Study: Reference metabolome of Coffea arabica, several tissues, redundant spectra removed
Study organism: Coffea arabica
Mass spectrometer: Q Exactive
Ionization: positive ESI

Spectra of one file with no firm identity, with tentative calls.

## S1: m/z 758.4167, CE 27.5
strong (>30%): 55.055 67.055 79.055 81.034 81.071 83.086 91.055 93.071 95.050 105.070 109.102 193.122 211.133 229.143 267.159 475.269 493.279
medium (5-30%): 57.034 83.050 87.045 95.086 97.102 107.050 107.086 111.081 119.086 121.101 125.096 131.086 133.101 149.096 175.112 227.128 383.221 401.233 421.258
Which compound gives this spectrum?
By mass alone: 149.096 C10H13O+, 133.101 C10H13+, 131.086 C10H11+, 125.096 C8H13O+, 121.101 C9H13+, 119.086 C9H11+, 111.081 C7H11O+, 109.102 C8H13+, 107.086 C8H11+, 107.050 C7H7O+, 105.070 C8H9+, 97.102 C7H13+, 95.086 C7H11+, 95.050 C6H7O+, 93.071 C7H9+, 91.055 C7H7+, 87.045 C4H7O2+, 83.086 C6H11+, 83.050 C5H7O+.

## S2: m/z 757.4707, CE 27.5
strong (>30%): 757.471 [C38H70NaO13+ precursor]
medium (5-30%): 497.309 [C25H46NaO8+] 501.231 [C22H38NaO11+]
weak (<5%): 55.055 [C4H7+] 57.034 [C3H5O+] 57.071 [C4H9+] 61.029 [C2H5O2+] 67.055 [C5H7+] 69.034 [C4H5O+] 69.071 [C5H9+] 71.050 [C4H7O+] 71.086 [C5H11+] 73.029 [C3H5O2+] 79.055 [C6H7+] 81.034 [C5H5O+] 81.071 [C6H9+] 83.086 [C6H11+] 85.029 [C4H5O2+] 85.102 [C6H13+] 91.040 [C3H7O3+] 91.055 [C7H7+] 93.070 [C7H9+] 95.049 [C6H7O+] 95.086 [C7H11+] 97.029 [C5H5O2+] 101.024 [C4H5O3+] 105.071 [C8H9+] 121.101 [C9H13+] 127.039 [C6H7O3+] 147.117 [C11H15+] 149.096 [C10H13O+] 157.102 [C12H13+] 193.123 [C12H17O2+] 243.084 [C9H16NaO6+] 283.152 [C13H24NaO5+] 313.272
Best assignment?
Ion C38H70NaO13+, likely [M+Na]+ of C38H70O13; structure open. (p = 0.87)

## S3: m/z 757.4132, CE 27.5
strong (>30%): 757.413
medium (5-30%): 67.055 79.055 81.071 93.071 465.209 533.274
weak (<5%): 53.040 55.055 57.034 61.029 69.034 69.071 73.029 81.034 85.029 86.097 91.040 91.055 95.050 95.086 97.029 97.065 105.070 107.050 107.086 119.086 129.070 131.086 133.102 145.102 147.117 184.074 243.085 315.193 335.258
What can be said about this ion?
By mass alone: 147.117 C11H15+, 145.102 C11H13+, 133.102 C10H13+, 131.086 C10H11+, 129.070 C10H9+, 119.086 C9H11+, 107.086 C8H11+, 107.050 C7H7O+, 105.070 C8H9+, 97.065 C6H9O+, 97.029 C5H5O2+, 95.086 C7H11+, 95.050 C6H7O+, 93.071 C7H9+, 91.055 C7H7+, 85.029 C4H5O2+, 81.034 C5H5O+, 73.029 C3H5O2+.

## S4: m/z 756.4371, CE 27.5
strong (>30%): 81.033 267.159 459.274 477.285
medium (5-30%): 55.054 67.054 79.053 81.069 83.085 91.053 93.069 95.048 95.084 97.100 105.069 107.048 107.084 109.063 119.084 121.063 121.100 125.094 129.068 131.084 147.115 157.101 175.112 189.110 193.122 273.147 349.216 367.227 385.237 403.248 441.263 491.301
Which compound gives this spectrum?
By mass alone: 157.101 C12H13+, 55.054 C4H7+.

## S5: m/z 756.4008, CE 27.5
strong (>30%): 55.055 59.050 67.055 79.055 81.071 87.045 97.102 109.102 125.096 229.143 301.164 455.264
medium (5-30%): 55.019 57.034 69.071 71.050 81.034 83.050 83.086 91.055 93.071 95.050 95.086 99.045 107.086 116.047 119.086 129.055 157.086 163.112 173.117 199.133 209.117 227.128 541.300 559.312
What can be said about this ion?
By mass alone: 173.117 C9H17O3+, 163.112 C11H15O+, 157.086 C8H13O3+, 129.055 C6H9O3+, 125.096 C8H13O+, 119.086 C9H11+, 109.102 C8H13+, 107.086 C8H11+, 99.045 C5H7O2+, 97.102 C7H13+, 95.086 C7H11+, 95.050 C6H7O+, 93.071 C7H9+, 91.055 C7H7+, 87.045 C4H7O2+, 83.086 C6H11+, 83.050 C5H7O+, 81.071 C6H9+.

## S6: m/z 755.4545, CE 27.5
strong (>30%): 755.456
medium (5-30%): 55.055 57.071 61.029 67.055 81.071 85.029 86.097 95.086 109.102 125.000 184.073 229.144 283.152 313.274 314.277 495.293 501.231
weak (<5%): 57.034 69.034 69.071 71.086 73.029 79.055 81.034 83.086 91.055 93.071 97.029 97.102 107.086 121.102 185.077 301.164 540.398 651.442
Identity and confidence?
By mass alone: 121.102 C9H13+, 109.102 C8H13+, 107.086 C8H11+, 97.102 C7H13+, 97.029 C5H5O2+, 95.086 C7H11+, 86.097 C5H12N+, 83.086 C6H11+, 79.055 C6H7+.

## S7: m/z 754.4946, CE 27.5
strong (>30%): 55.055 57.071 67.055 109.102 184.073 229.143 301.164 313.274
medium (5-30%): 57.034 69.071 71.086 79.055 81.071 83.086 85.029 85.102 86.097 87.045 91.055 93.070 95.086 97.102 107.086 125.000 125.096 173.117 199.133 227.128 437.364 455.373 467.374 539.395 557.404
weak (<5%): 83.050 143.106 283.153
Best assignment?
By mass alone: 173.117 C9H17O3+, 125.096 C8H13O+, 109.102 C8H13+, 107.086 C8H11+, 97.102 C7H13+, 95.086 C7H11+, 93.070 C7H9+, 91.055 C7H7+, 87.045 C4H7O2+, 86.097 C5H12N+, 85.102 C6H13+, 85.029 C4H5O2+, 83.086 C6H11+, 81.071 C6H9+.

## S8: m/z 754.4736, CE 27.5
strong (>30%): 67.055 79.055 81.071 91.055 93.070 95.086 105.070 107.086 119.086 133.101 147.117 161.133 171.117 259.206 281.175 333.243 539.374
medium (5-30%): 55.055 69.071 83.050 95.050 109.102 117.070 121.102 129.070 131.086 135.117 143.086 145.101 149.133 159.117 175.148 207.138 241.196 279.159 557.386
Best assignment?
By mass alone: 171.117 C13H15+, 161.133 C12H17+, 159.117 C12H15+, 149.133 C11H17+, 147.117 C11H15+, 145.101 C11H13+, 143.086 C11H11+, 135.117 C10H15+, 133.101 C10H13+, 131.086 C10H11+, 129.070 C10H9+, 121.102 C9H13+, 119.086 C9H11+, 117.070 C9H9+, 109.102 C8H13+, 107.086 C8H11+, 105.070 C8H9+, 95.086 C7H11+, 95.050 C6H7O+, 93.070 C7H9+, 91.055 C7H7+.

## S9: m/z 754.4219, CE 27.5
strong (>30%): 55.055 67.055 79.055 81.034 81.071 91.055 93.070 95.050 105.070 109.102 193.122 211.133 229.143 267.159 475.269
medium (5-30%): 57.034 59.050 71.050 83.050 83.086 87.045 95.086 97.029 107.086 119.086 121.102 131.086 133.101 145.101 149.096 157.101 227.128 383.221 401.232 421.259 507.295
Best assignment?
By mass alone: 157.101 C12H13+, 149.096 C10H13O+, 145.101 C11H13+, 133.101 C10H13+, 131.086 C10H11+, 121.102 C9H13+, 119.086 C9H11+, 109.102 C8H13+, 107.086 C8H11+, 105.070 C8H9+, 97.029 C5H5O2+, 95.086 C7H11+, 95.050 C6H7O+, 93.070 C7H9+, 91.055 C7H7+, 87.045 C4H7O2+, 83.086 C6H11+, 83.050 C5H7O+.

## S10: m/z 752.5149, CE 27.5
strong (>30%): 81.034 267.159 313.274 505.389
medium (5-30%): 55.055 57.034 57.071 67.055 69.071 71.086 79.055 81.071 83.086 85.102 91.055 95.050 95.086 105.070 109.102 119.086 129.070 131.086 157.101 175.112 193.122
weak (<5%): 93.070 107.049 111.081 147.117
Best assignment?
By mass alone: 157.101 C12H13+, 131.086 C10H11+, 129.070 C10H9+, 119.086 C9H11+, 109.102 C8H13+, 105.070 C8H9+, 95.086 C7H11+, 95.050 C6H7O+, 91.055 C7H7+, 85.102 C6H13+, 83.086 C6H11+, 81.034 C5H5O+, 79.055 C6H7+.

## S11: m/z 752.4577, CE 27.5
strong (>30%): 91.055 [C7H7+] 105.070 [C8H9+] 275.201 [C18H27O2+] 555.368 [C34H51O6+]
medium (5-30%): 55.019 [C3H3O+] 55.055 [C4H7+] 67.055 [C5H7+] 69.071 [C5H9+] 79.055 [C6H7+] 81.034 [C5H5O+] 81.071 [C6H9+] 83.086 [C6H11+] 93.071 [C7H9+] 95.050 [C6H7O+] 95.086 [C7H11+] 97.066 [C6H9O+] 107.050 [C7H7O+] 107.086 [C8H11+] 109.065 [C7H9O+] 109.102 [C8H13+] 117.070 [C9H9+] 119.086 [C9H11+] 121.102 [C9H13+] 129.070 [C10H9+] 131.086 [C10H11+] 133.101 [C10H13+] 135.117 [C10H15+] 145.102 [C11H13+] 147.117 [C11H15+] 149.096 [C10H13O+] 159.117 [C12H15+] 171.117 [C13H15+] 281.175 [C16H25O4+] 349.237 [C21H33O4+]
weak (<5%): 53.039 [C4H5+] 179.143 [C12H19O+]
What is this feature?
Tentative composition C40H66NO12+. (p = 0.58)

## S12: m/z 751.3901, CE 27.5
strong (>30%): 67.055 [C5H7+] 81.034 [C5H5O+] 81.071 [C6H9+] 85.029 [C4H5O2+] 93.070 [C7H9+] 95.086 [C7H11+] 105.070 [C8H9+] 107.086 [C8H11+] 109.102 [C8H13+] 119.086 [C9H11+] 121.101 [C9H13+] 131.086 [C10H11+] 133.061 133.101 [C10H13+] 145.101 [C11H13+] 157.101 [C12H13+] 159.117 [C12H15+] 171.117 [C13H15+] 173.132 [C13H17+] 185.133 [C14H17+] 187.148 [C14H19+] 199.148 [C15H19+] 201.164 [C15H21+] 229.142 237.164 [C18H21+] 403.299 [C29H39O+] 421.257 421.310 [C29H41O2+] 449.305 [C30H41O3+] 467.316 [C30H43O4+]
medium (5-30%): 69.034 [C4H5O+] 91.055 [C7H7+] 147.117 [C11H15+] 175.149 [C13H19+] 249.147 267.159 [C15H23O4+]
Best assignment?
Ion C39H59O14+, likely [M+H]+ of C39H58O14; structure open. (p = 0.76)

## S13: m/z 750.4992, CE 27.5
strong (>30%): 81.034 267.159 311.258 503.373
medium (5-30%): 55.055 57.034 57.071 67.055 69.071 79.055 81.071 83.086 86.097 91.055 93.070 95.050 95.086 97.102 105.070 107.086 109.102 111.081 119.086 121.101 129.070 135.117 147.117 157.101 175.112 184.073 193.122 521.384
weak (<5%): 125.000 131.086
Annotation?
Tentative formulas, best first: C42H74NO6P2+ (84% of fragment height). By mass alone: 157.101 C12H13+, 147.117 C11H15+, 135.117 C10H15+, 129.070 C10H9+, 121.101 C9H13+, 119.086 C9H11+, 111.081 C7H11O+, 109.102 C8H13+, 107.086 C8H11+, 105.070 C8H9+, 97.102 C7H13+, 95.086 C7H11+, 95.050 C6H7O+, 93.070 C7H9+, 91.055 C7H7+, 86.097 C5H12N+, 83.086 C6H11+, 81.071 C6H9+, 81.034 C5H5O+.

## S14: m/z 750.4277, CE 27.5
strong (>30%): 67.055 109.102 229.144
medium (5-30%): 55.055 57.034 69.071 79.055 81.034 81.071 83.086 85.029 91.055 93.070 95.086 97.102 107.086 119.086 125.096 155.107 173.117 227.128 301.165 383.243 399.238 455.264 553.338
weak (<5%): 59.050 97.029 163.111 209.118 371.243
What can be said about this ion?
By mass alone: 173.117 C9H17O3+, 155.107 C9H15O2+, 125.096 C8H13O+, 119.086 C9H11+, 109.102 C8H13+, 107.086 C8H11+, 97.102 C7H13+, 95.086 C7H11+, 93.070 C7H9+, 91.055 C7H7+, 85.029 C4H5O2+, 83.086 C6H11+, 81.071 C6H9+, 79.055 C6H7+.

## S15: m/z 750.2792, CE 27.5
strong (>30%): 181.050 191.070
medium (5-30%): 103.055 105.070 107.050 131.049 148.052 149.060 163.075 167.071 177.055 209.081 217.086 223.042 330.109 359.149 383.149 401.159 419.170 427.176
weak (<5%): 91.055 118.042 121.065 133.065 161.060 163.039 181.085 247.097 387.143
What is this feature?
Tentative formulas, best first: C32H48NO19+ (96% of fragment height). By mass alone: 107.050 C7H7O+, 105.070 C8H9+, 103.055 C8H7+.

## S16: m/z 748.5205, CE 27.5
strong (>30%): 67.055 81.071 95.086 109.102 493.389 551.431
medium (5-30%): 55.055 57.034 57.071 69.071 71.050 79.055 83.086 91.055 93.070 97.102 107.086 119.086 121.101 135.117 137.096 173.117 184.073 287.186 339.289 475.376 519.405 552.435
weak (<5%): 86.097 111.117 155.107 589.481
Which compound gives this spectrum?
By mass alone: 137.096 C9H13O+, 135.117 C10H15+, 121.101 C9H13+, 119.086 C9H11+, 109.102 C8H13+, 107.086 C8H11+, 97.102 C7H13+, 95.086 C7H11+, 93.070 C7H9+, 91.055 C7H7+, 83.086 C6H11+, 81.071 C6H9+, 79.055 C6H7+.
